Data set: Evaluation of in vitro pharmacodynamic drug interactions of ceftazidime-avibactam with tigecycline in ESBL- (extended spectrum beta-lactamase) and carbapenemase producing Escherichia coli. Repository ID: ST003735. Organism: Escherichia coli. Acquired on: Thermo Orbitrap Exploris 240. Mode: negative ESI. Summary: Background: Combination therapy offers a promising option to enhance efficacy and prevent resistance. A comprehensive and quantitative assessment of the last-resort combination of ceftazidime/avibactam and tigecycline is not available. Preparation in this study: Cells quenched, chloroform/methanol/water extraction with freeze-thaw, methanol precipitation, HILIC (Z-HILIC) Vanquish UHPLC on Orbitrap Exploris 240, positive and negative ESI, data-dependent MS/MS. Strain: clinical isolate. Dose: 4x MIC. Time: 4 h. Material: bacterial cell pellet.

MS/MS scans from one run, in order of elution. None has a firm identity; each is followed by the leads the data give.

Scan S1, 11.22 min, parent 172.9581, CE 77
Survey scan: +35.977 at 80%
55.617 129
76.970 199 CHO2S- loss of CH4O3S
136.508 106
154.948 999 C2H3O4S2- loss of H2O
Annotation: Ion formula probably C2H5O5S2-. This scan alone may not settle the call. Estimated probability 0.87.

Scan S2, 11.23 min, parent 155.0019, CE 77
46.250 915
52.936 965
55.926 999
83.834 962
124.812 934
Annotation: Ion formula probably C3H7O5S-. This scan alone may not settle the call. Some main peaks are unassigned, so the spectrum may be mixed.

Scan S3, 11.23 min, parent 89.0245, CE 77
43.019 315 C2H3O- loss of CH2O2
46.602 115
89.025 999 C3H5O3- (precursor)
Annotation: The ion is C3H5O3-. This scan alone may not settle the call. Estimated probability 0.98.

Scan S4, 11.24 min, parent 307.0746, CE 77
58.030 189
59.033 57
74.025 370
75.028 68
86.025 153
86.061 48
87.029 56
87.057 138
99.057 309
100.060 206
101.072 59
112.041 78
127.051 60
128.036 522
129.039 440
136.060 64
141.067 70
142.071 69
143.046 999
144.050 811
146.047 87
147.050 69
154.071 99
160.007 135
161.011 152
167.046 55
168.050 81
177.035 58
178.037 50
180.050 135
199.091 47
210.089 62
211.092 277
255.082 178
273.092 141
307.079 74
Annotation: Unknown. The spectrum may be mixed.

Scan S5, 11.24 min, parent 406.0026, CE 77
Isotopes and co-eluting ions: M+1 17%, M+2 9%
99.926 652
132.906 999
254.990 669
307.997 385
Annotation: Reads as inorganic or metal-containing ion. This scan alone may not settle the call. Estimated probability 0.78.

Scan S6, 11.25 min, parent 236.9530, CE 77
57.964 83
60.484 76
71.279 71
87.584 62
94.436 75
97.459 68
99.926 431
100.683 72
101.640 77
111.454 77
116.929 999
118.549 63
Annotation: Reads as inorganic or metal-containing ion. This scan alone may not settle the call. Estimated probability 0.78.

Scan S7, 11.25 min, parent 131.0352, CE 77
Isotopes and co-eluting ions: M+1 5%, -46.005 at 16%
56.390 65
69.034 88 C4H5O- loss of CH2O3
69.403 72
69.755 80
87.045 999 C4H7O2- loss of CO2
89.756 71
114.451 83
121.290 74
131.036 310 C5H7O4- (precursor)
Annotation: The ion is C5H7O4-. Estimated probability 1.00.

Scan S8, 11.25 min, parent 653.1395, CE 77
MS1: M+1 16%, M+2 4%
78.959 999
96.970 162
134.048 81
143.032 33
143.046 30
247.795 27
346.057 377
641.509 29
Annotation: No annotation.

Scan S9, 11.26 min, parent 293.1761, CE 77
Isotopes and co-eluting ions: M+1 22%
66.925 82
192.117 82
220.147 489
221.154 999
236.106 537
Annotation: Ranked ion formulas (unconfirmed): C17H25O4- 0.88. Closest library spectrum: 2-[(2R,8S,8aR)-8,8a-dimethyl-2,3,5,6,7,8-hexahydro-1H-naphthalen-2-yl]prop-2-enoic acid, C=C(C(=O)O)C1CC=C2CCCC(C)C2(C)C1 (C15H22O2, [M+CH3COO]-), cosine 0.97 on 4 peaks; too weak to name it.

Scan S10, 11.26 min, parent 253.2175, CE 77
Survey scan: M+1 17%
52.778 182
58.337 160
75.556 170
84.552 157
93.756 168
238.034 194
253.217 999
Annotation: The ion is C16H29O2-. This scan alone may not settle the call. Some main peaks are unassigned, so the spectrum may be mixed.

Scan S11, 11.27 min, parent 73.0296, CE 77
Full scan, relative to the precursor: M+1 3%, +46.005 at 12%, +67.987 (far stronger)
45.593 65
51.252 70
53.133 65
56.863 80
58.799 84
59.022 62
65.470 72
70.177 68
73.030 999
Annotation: Ion formula probably C3H5O2-. This scan alone may not settle the call.

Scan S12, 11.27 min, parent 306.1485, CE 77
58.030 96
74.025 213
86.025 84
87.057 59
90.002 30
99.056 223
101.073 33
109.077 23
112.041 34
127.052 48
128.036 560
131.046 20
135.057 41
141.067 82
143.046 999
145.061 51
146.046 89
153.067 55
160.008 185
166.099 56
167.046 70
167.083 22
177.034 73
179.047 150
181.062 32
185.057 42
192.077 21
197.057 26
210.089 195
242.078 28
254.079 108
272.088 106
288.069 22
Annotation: No annotation. The spectrum may be mixed.

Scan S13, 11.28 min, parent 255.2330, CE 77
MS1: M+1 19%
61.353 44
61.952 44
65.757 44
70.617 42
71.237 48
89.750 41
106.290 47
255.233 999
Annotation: The ion is C16H31O2-. This scan alone may not settle the call.

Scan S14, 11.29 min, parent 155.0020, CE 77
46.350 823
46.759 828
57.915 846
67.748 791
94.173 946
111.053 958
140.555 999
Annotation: Ion formula probably C3H7O5S-. This scan alone may not settle the call. Some main peaks are unassigned, so the spectrum may be mixed.

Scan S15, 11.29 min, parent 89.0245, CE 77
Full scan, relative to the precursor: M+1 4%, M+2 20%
43.019 494 C2H3O- loss of CH2O2
55.335 84
89.024 999 C3H5O3- (precursor)
Annotation: The ion is C3H5O3-. This scan alone may not settle the call. Estimated probability 0.98.
